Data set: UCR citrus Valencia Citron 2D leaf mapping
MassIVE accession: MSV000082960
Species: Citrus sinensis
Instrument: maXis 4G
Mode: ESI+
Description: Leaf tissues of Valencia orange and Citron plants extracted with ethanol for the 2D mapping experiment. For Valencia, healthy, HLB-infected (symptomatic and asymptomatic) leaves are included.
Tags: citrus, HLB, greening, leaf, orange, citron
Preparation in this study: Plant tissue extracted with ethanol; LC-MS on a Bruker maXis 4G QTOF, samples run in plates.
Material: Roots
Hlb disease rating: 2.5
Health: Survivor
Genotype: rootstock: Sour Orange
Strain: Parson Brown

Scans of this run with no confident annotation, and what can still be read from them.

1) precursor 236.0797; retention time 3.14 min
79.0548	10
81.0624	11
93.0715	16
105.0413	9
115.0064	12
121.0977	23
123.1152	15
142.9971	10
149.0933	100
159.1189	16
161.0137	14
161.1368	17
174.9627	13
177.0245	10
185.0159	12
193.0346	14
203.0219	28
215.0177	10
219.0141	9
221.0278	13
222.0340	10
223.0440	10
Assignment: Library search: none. Formula: undetermined. Fragments with one fitting formula: 79.0548 C6H7+.

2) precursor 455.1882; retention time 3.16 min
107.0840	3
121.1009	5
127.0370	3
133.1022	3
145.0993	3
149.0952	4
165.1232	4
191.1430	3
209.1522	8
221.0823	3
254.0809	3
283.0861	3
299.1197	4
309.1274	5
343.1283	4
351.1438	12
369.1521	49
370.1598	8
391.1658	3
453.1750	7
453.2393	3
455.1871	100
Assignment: C20H32NaO10+; most likely C20H32O10 as [M+Na]+. No structure assigned. This scan alone may not settle the call.
Peak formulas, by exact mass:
107.0840: C8H11+
121.1009: C9H13+
145.0993: C11H13+
149.0952: C10H13O+
165.1232: C9H18NaO+
191.1430: C13H19O+
209.1522: C13H21O2+
309.1274: C14H22NaO6+ loss of C6H10O4
351.1438: C18H23O7+ loss of C2H9NaO3
391.1658: C19H28NaO7+ loss of CH2O2 + H2O
455.1871: C20H32NaO10+ (precursor)

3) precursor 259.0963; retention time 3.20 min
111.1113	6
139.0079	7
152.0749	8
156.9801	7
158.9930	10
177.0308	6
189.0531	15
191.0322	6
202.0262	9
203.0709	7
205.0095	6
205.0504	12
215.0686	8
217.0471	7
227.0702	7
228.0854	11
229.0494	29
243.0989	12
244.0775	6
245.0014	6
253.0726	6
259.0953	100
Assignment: Tentative composition C15H15O4+.

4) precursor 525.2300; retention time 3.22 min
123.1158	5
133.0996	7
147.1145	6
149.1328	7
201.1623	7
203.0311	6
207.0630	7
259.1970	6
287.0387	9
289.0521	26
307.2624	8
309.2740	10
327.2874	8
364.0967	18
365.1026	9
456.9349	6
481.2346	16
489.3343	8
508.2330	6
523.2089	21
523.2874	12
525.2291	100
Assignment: Tentative composition C24H38NaO11+. This spectrum alone may not be enough to confirm it.
Peak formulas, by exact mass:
123.1158: C9H15+
133.0996: C10H13+
201.1623: C15H21+
287.0387: C11H11O9+
307.2624: C20H35O2+
481.2346: C23H38NaO9+ loss of CO2
525.2291: C24H38NaO11+ (precursor)

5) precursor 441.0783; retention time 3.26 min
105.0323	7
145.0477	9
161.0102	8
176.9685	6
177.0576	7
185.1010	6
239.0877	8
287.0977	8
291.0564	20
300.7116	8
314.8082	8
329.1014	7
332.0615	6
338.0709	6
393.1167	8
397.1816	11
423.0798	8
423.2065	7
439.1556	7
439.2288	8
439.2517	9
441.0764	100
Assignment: Composition C20H18NaO10+; not identified further. This ion alone may not settle the call.

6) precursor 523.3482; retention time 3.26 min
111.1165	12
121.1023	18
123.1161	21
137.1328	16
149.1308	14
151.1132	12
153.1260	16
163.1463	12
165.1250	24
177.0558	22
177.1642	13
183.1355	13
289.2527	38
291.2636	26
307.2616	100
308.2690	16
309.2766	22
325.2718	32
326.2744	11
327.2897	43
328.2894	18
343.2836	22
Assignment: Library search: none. Formula: undetermined. Precursor loses C6H12O6 to 343.2836. Fragments with one fitting formula: 123.1161 C9H15+, 111.1165 C8H15+.

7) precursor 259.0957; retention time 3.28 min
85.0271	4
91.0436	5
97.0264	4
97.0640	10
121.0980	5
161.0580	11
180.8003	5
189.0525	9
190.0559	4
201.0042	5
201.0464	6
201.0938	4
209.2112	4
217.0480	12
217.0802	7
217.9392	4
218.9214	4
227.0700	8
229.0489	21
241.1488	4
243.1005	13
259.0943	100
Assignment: Composition C15H15O4+; not identified further.

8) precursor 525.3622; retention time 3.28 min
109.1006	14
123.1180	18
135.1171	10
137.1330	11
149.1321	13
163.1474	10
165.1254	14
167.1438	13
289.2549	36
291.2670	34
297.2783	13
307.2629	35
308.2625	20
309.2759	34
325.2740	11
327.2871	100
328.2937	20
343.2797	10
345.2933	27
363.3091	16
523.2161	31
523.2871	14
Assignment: C26H53O10+; most likely C26H52O10 as [M+H]+. No structure assigned.

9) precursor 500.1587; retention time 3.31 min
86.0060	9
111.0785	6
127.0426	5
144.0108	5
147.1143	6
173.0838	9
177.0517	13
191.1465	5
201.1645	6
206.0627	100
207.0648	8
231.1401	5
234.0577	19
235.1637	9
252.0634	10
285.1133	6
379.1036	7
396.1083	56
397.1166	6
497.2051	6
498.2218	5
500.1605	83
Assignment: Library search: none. Candidate ion formulas, none certain: C26H25F3N3O2S+, score 0.44.

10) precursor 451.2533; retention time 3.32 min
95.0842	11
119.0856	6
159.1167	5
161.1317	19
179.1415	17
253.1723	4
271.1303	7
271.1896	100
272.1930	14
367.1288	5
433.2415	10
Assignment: C21H39O10+; most likely C21H38O10 as [M+H]+. No structure assigned. This scan alone may not settle the call.
Peak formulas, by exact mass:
95.0842: C7H11+
119.0856: C9H11+
159.1167: C12H15+
161.1317: C12H17+
179.1415: C12H19O+
271.1896: C15H27O4+ loss of C6H12O6
433.2415: C21H37O9+ loss of H2O

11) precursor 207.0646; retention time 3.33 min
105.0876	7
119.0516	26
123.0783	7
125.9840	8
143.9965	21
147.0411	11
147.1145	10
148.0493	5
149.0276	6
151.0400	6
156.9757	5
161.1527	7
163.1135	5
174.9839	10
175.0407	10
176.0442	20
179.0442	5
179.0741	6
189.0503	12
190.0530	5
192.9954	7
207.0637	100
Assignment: Tentative composition C11H11O4+.

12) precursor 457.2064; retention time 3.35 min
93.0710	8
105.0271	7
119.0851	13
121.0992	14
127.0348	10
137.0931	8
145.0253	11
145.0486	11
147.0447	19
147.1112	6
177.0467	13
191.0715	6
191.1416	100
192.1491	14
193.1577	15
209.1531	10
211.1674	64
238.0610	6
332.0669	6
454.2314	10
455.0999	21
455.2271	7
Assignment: Tentative composition C22H33O10+.
Peak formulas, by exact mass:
119.0851: C9H11+
121.0992: C9H13+
145.0486: C6H9O4+
191.1416: C13H19O+
193.1577: C13H21O+
209.1531: C13H21O2+
211.1674: C13H23O2+

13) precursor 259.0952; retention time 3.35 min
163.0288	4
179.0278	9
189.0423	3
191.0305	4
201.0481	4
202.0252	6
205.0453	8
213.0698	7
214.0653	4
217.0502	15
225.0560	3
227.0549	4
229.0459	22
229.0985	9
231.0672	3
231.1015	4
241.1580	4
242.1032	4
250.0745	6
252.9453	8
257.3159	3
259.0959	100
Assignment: Composition C15H15O4+; not identified further.

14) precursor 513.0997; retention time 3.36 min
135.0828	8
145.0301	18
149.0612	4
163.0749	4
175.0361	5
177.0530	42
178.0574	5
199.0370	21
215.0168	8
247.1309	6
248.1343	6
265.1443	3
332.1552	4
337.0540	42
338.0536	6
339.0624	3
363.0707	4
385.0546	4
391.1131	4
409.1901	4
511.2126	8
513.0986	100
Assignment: Tentative composition C23H22NaO12+.
Peak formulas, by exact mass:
163.0749: C10H11O2+
177.0530: C10H9O3+
199.0370: C12H7O3+
215.0168: C8H7O7+
247.1309: C15H19O3+
337.0540: C15H13O9+ loss of C8H9NaO3
363.0707: C17H15O9+ loss of C6H7NaO3
385.0546: C19H13O9+ loss of C4H9NaO3
391.1131: C21H20NaO6+ loss of C2H2O6
513.0986: C23H22NaO12+ (precursor)

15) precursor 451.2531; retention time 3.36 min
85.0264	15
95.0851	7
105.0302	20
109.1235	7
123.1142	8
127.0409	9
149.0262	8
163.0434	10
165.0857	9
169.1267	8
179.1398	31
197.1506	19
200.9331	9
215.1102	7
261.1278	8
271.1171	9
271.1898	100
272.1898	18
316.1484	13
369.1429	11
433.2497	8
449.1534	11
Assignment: C21H39O10+; most likely C21H38O10 as [M+H]+. No structure assigned. This scan alone may not settle the call.
Peak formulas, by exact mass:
85.0264: C4H5O2+
95.0851: C7H11+
197.1506: C12H21O2+
271.1898: C15H27O4+ loss of C6H12O6

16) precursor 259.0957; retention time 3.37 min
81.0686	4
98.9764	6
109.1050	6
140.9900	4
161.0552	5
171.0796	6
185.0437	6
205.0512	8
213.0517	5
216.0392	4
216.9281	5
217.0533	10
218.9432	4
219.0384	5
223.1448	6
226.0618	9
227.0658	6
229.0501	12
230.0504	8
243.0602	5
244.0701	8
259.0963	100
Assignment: Tentative composition C15H15O4+.

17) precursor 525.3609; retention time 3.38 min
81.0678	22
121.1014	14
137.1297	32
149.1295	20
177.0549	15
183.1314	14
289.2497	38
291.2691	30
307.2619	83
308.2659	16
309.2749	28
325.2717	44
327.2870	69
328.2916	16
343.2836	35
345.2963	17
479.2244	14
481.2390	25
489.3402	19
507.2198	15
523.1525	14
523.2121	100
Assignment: C26H53O10+; most likely C26H52O10 as [M+H]+. No structure assigned. Much of the strong signal is not assigned to this ion.

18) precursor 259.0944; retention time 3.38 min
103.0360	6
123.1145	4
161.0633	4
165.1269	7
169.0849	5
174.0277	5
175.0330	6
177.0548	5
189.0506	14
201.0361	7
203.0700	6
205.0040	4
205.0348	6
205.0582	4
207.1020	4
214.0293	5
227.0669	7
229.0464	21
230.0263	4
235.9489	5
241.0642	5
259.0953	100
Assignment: Composition C15H15O4+; not identified further. This scan alone may not settle the call.

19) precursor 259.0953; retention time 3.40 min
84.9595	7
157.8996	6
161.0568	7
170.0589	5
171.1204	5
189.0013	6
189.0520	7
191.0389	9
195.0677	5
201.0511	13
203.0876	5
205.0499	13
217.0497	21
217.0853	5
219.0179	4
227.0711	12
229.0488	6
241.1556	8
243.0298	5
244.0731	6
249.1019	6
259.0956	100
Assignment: C15H15O4+; most likely C15H14O4 as [M+H]+. No structure assigned.

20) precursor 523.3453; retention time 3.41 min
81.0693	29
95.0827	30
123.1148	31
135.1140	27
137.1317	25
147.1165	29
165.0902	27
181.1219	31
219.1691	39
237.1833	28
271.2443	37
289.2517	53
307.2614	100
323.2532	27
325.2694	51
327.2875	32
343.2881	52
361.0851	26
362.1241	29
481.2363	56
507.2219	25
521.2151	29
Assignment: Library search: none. Formula: undetermined. Fragments with one fitting formula: 147.1165 C11H15+, 137.1317 C10H17+, 81.0693 C6H9+.

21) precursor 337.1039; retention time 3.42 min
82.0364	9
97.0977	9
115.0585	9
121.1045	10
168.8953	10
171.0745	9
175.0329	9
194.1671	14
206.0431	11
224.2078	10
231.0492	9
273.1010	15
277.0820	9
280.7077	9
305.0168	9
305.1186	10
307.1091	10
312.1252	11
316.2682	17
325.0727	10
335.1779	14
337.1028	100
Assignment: Tentative composition C20H17O5+. This scan alone may not settle the call.

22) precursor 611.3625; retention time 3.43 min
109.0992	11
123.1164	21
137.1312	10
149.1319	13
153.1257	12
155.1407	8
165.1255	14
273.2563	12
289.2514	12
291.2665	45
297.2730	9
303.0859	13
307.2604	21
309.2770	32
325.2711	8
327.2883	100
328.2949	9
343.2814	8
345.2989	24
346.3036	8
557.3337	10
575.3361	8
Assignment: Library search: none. Formula: undetermined. Fragments with one fitting formula: 149.1319 C11H17+, 137.1312 C10H17+, 123.1164 C9H15+.
